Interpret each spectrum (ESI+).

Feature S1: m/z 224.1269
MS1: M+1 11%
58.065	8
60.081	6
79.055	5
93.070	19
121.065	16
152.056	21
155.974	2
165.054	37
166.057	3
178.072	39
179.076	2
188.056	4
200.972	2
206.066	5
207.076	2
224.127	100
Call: The ion is C12H18NO3+. A better scan would help confirm this. Estimated probability 0.98. tR 2.6 min. CE 30.
Annotated peaks: m/z 224.127 C12H18NO3+ (precursor) | m/z 165.054 C9H9O3+ loss of C3H9N | m/z 121.065 C8H9O+ | m/z 93.070 C7H9+ | m/z 79.055 C6H7+ | m/z 60.081 C3H10N+ | m/z 58.065 C3H8N+

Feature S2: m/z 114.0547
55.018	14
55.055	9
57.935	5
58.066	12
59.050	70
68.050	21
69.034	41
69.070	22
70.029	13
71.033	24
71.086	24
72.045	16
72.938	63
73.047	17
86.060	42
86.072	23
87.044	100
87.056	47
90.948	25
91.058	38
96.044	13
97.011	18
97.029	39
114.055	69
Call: Likely formula C5H7NO2 ([M+H]+, ion C5H8NO2+). Estimated probability 0.74. The spectrum may be mixed. tR 2.6 min. CE 30.
Annotated peaks: m/z 114.055 C5H8NO2+ (precursor) | m/z 97.029 C5H5O2+ loss of NH3 | m/z 96.044 C5H6NO+ loss of H2O | m/z 87.044 C4H7O2+ loss of HCN | m/z 86.060 C4H8NO+ loss of CO | m/z 72.045 C3H6NO+ loss of C2H2O | m/z 70.029 C3H4NO+ loss of C2H4O | m/z 69.034 C4H5O+ loss of CH3NO | m/z 68.050 C4H6N+ loss of CH2O2 | m/z 59.050 C3H7O+ loss of C2HNO | m/z 58.066 C3H8N+ loss of C2O2 | m/z 55.055 C4H7+ loss of CHNO2 | m/z 55.018 C3H3O+ loss of C2H5NO

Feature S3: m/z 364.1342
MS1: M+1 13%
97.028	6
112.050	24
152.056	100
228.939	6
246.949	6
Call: Fragments with one fitting formula: 112.050 C4H6N3O+, 97.028 C5H5O2+. Ranked ion formulas (unconfirmed): C14H18N7O5+ (score 0.32, explains 69%); C14H26N3O4S2+ (score 0.30, explains 75%). tR 2.8 min. CE 30.

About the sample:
Species: Homo sapiens
Sample metadata: time: 72 h pyruvate deprivation; genotype: SIRT3 knockdown (shSIRT3); strain: RKO; method: positive mode, HSS T3 reversed phase; treatment: nicotinamide 10 mM for 6 h, then pyruvate deprivation; material: colorectal cancer cells
Dataset: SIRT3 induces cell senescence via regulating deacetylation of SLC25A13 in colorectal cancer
